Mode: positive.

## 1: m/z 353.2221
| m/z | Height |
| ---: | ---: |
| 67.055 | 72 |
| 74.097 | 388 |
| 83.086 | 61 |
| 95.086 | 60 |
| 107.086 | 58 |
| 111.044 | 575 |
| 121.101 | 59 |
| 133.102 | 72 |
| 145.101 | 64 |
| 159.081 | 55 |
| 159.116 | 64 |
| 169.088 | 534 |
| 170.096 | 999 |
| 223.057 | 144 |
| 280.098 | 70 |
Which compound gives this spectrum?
Small ions: 170.096 C12H12N+, 133.102 C10H13+, 121.101 C9H13+, 111.044 C6H7O2+, 107.086 C8H11+, 83.086 C6H11+, 74.097 C4H12N+, 67.055 C5H7+. RT = 7.8 min

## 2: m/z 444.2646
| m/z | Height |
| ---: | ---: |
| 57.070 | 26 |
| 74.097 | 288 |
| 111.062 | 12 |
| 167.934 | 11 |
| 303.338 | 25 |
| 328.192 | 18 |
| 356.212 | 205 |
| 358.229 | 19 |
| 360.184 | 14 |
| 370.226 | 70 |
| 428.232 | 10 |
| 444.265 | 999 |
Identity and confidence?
Small ions: 74.097 C4H12N+, 57.070 C4H9+. RT = 7.6 min

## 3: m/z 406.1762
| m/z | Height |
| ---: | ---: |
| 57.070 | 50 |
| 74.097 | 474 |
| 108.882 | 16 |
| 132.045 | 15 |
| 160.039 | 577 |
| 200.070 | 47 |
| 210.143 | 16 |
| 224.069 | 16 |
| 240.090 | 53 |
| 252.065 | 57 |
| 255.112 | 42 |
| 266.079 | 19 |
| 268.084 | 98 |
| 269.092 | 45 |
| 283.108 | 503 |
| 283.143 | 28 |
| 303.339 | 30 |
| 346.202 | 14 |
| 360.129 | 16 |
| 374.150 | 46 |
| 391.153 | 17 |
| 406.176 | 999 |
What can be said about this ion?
Likely formula C23H23N3O4 ([M+H]+, ion C23H24N3O4+). RT = 7.6 min.
Peaks: 57.070 C4H9+; 74.097 C4H12N+; 160.039 C9H6NO2+; 200.070 C12H10NO2+; 252.065 C15H10NO3+; 269.092 C15H13N2O3+; 283.108 C16H15N2O3+; 374.150 C22H20N3O3+ (loss of CH4O); 406.176 C23H24N3O4+ (precursor)

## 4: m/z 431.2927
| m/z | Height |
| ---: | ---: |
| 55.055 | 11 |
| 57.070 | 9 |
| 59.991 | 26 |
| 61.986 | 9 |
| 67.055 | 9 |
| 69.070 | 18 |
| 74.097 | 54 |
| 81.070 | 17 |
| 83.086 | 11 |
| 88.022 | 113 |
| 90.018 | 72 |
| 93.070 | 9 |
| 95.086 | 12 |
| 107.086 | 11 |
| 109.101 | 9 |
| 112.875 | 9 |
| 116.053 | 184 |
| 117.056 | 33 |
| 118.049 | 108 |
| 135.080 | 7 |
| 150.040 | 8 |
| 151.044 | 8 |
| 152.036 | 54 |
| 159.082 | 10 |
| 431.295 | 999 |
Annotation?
Small ions: 109.101 C8H13+, 107.086 C8H11+, 95.086 C7H11+, 83.086 C6H11+, 81.070 C6H9+, 74.097 C4H12N+, 69.070 C5H9+. RT = 7.9 min

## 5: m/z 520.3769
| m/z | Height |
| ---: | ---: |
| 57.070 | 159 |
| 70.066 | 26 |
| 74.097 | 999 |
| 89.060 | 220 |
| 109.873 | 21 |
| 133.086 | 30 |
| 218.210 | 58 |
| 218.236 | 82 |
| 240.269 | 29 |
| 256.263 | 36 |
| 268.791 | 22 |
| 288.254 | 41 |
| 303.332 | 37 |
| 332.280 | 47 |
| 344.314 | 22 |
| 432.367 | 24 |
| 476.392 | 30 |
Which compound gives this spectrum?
Tentative formulas, best first: C27H55NO6P+ (score 0.42, explains 62%). Small ions: 89.060 C4H9O2+, 74.097 C4H12N+, 57.070 C4H9+. Commonly read as 89.060 (polyethylene glycol unit), though other structures fit. RT = 7.6 min

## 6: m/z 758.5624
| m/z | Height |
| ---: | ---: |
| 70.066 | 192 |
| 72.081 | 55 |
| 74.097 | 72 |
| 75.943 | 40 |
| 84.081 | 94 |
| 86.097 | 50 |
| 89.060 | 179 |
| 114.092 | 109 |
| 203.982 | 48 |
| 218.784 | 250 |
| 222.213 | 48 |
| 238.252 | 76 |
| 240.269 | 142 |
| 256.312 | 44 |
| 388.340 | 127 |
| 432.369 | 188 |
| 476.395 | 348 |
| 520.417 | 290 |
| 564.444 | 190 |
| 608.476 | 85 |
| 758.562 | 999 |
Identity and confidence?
Tentative composition C38H80NO13+. RT = 7.5 min.
Structure candidates for C38H79NO13 [M+H]+, most likely first: CCCCCCCCCCCCN(CCOCCOCCOCCOCCO)CCOCCOCCOCCOCCOCCOCCOCCO (in silico), p=0.09; CCCCCCCCCCCCN(CCOCCOCCOCCOCCOCCO)CCOCCOCCOCCOCCOCCOCCO (in silico), p=0.05; something else, p=0.86
Peaks: 70.066 C4H8N+; 72.081 C4H10N+; 74.097 C4H12N+; 84.081 C5H10N+; 86.097 C5H12N+; 89.060 C4H9O2+; 114.092 C6H12NO+; 240.269 C16H34N+; 432.369 C24H50NO5+; 476.395 C26H54NO6+; 608.476 C32H66NO9+; 758.562 C38H80NO13+ (precursor)

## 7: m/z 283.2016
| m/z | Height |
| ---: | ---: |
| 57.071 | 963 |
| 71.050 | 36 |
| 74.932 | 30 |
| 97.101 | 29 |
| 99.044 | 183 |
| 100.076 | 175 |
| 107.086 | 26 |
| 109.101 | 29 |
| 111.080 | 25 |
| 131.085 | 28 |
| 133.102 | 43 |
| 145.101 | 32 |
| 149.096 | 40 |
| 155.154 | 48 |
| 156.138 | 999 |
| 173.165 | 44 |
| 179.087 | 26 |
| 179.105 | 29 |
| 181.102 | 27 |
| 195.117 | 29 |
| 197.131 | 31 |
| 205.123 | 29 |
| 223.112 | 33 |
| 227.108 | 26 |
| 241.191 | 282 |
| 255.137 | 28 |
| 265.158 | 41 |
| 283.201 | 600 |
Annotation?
Likely formula C15H26N2O3 ([M+H]+, ion C15H27N2O3+). RT = 7.4 min.
Peaks: 57.071 C4H9+; 99.044 C5H7O2+; 100.076 C5H10NO+; 133.102 C10H13+; 155.154 C9H19N2+; 156.138 C9H18NO+; 173.165 C9H21N2O+; 241.191 C13H25N2O2+ (loss of C2H2O); 283.201 C15H27N2O3+ (precursor)

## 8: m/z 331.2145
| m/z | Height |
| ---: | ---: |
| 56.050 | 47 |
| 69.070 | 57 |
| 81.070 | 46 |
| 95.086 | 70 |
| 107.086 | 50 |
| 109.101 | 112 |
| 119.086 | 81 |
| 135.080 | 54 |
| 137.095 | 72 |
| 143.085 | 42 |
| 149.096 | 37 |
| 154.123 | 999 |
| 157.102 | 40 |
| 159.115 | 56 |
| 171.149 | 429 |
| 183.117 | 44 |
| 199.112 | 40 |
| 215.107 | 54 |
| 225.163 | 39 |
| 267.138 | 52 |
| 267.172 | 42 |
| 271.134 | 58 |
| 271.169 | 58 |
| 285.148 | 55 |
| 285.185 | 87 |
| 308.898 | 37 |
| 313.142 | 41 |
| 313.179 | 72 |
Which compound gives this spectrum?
Small ions: 171.149 C9H19N2O+, 154.123 C9H16NO+, 119.086 C9H11+, 95.086 C7H11+, 69.070 C5H9+. RT = 7.9 min

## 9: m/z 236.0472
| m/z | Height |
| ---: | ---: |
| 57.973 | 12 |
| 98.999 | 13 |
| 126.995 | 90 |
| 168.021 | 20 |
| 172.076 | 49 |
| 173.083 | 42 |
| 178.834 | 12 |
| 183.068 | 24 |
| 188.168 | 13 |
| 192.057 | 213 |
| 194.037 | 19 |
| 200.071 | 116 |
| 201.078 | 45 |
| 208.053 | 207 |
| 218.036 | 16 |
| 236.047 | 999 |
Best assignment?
Likely formula C12H10ClNO2 ([M+H]+, ion C12H11ClNO2+). RT = 7.1 min.
Peaks: 98.999 C5H4Cl+; 126.995 C6H4ClO+; 168.021 C8H7ClNO+ (loss of C4H4O); 172.076 C11H10NO+ (loss of CHClO); 173.083 C11H11NO+•; 183.068 C12H9NO+•; 192.057 C11H11ClN+ (loss of CO2); 194.037 C10H9ClNO+ (loss of C2H2O); 200.071 C12H10NO2+ (loss of HCl); 201.078 C12H11NO2+•; 208.053 C11H11ClNO+ (loss of CO); 236.047 C12H11ClNO2+ (precursor)

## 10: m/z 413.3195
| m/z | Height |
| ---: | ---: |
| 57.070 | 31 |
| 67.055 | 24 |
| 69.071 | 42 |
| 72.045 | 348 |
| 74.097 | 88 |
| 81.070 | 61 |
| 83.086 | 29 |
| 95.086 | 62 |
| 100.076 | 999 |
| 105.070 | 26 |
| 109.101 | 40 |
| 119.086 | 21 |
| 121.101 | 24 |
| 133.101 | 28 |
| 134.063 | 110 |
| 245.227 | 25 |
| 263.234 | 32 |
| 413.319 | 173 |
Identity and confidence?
Small ions: 100.076 C5H10NO+, 95.086 C7H11+, 81.070 C6H9+, 74.097 C4H12N+, 72.045 C3H6NO+. RT = 7.7 min

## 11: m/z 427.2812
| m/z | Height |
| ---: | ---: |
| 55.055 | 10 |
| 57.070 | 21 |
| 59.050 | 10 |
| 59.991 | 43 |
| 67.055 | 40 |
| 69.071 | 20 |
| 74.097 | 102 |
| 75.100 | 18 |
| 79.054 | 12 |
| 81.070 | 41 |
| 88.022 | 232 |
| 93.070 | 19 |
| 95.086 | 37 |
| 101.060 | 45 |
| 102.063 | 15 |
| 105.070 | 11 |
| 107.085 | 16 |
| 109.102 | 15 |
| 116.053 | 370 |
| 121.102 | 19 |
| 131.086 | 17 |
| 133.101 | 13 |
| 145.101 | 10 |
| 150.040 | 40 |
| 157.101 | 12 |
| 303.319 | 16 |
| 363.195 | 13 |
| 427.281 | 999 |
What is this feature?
Small ions: 101.060 C5H9O2+, 95.086 C7H11+, 93.070 C7H9+, 81.070 C6H9+, 74.097 C4H12N+, 67.055 C5H7+, 57.070 C4H9+. RT = 7.2 min

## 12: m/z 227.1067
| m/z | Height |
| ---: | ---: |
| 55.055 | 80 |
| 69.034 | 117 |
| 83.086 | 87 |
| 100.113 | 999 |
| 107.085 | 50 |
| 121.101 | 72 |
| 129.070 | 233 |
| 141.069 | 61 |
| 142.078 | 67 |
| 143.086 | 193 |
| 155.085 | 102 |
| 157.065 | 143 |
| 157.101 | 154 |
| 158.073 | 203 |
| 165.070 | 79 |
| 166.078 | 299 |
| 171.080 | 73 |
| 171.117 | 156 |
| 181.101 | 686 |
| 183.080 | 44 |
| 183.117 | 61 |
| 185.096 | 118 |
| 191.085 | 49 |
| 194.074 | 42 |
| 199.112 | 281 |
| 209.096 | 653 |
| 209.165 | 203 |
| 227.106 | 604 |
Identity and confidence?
Ion formula C15H15O2+; adduct and structure open. RT = 7.1 min.
Peaks: 55.055 C4H7+; 69.034 C4H5O+; 107.085 C8H11+; 129.070 C10H9+ (loss of C5H6O2); 143.086 C11H11+ (loss of C4H4O2); 155.085 C12H11+ (loss of C3H4O2); 157.065 C11H9O+ (loss of C4H6O); 157.101 C12H13+ (loss of C3H2O2); 158.073 C11H10O+•; 165.070 C13H9+ (loss of C2H6O2); 166.078 C13H10+•; 171.117 C13H15+ (loss of C2O2); 181.101 C14H13+ (loss of CH2O2); 183.080 C13H11O+ (loss of C2H4O); 183.117 C14H15+ (loss of CO2); 185.096 C13H13O+ (loss of C2H2O); 199.112 C14H15O+ (loss of CO); 209.096 C15H13O+ (loss of H2O); 227.106 C15H15O2+ (precursor)

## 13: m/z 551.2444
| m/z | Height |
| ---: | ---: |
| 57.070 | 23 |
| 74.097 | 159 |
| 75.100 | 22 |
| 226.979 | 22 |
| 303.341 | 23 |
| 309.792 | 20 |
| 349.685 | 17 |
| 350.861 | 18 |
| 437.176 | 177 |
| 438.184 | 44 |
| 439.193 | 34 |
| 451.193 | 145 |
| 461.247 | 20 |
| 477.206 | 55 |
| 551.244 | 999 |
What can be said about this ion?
Small ions: 74.097 C4H12N+, 57.070 C4H9+. RT = 7.7 min

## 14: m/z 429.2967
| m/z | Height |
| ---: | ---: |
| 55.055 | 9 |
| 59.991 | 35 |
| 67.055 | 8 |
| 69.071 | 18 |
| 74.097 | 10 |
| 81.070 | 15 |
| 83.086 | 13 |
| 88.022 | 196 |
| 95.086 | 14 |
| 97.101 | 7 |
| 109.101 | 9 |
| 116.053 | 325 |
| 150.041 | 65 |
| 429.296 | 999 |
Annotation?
Tentative formulas, best first: C23H45N2OS2+ (score 0.22, explains 77%). RT = 7.9 min

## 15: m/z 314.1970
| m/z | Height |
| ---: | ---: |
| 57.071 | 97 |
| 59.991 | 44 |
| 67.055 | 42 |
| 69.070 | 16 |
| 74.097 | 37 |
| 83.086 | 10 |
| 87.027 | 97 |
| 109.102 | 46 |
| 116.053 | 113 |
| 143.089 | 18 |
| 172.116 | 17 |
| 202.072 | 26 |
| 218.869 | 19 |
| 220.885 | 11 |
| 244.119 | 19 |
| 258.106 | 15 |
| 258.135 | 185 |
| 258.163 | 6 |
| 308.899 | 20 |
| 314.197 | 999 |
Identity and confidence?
Tentative formulas, best first: C17H32NS2+ (score 0.31, explains 63%). Neutral losses: C4H8 to 258.135. Small ions: 109.102 C8H13+, 74.097 C4H12N+, 69.070 C5H9+. RT = 7.6 min

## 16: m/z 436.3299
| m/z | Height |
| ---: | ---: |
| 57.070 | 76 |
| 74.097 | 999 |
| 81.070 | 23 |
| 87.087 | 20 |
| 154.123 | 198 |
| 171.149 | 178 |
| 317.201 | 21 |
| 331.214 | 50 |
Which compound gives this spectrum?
Small ions: 154.123 C9H16NO+, 74.097 C4H12N+, 57.070 C4H9+. RT = 7.9 min

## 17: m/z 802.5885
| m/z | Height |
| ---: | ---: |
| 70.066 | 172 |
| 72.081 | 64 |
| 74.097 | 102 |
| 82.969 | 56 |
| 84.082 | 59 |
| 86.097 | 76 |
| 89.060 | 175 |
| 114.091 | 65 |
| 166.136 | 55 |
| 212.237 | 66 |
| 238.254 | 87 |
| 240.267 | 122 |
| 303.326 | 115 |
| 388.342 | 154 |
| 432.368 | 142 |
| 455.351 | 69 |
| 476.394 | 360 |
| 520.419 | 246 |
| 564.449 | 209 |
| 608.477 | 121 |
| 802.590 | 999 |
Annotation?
Tentative composition C40H84NO14+. RT = 7.5 min.
Structure candidates for C40H83NO14 [M+H]+, most likely first: CCCCCCCCCCCCN(CCOCCOCCOCCOCCOCCO)CCOCCOCCOCCOCCOCCOCCOCCO, p=0.30; CCCCCCCCCCCCN(CCOCCOCCOCCOCCOCCOCCO)CCOCCOCCOCCOCCOCCOCCO, p=0.19; something else, p=0.51
Peaks: 70.066 C4H8N+; 72.081 C4H10N+; 74.097 C4H12N+; 84.082 C5H10N+; 86.097 C5H12N+; 89.060 C4H9O2+; 114.091 C6H12NO+; 212.237 C14H30N+; 238.254 C16H32N+; 388.342 C22H46NO4+; 564.449 C30H62NO8+; 802.590 C40H84NO14+ (precursor)

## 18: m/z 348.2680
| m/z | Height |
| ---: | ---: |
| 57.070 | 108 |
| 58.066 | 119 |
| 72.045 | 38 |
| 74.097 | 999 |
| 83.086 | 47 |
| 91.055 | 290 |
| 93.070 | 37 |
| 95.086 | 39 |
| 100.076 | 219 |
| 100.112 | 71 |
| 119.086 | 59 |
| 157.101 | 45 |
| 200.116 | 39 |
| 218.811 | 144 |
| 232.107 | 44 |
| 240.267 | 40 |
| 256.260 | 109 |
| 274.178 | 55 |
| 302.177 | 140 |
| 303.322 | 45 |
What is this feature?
Tentative formulas, best first: C25H34N+ (score 0.32, explains 52%). Small ions: 119.086 C9H11+, 100.112 C6H14N+, 100.076 C5H10NO+, 91.055 C7H7+, 74.097 C4H12N+, 58.066 C3H8N+, 57.070 C4H9+. Commonly read as 91.055 (benzyl or tropylium), though other structures fit. RT = 7.4 min

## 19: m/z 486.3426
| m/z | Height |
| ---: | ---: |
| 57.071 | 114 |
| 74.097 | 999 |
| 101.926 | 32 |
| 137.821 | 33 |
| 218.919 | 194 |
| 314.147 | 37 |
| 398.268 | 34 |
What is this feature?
Tentative formulas, best first: C26H48NO7+ (score 0.22, explains 47%). Small ions: 74.097 C4H12N+. RT = 7.5 min

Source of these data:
Source given for the study: environmental samples
Instrument: Q Exactive
Run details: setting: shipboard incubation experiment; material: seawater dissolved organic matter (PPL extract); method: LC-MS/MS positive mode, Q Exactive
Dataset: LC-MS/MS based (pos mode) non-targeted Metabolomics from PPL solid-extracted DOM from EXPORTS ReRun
Tags: dom, EXPORTS, Marine Metabolomics
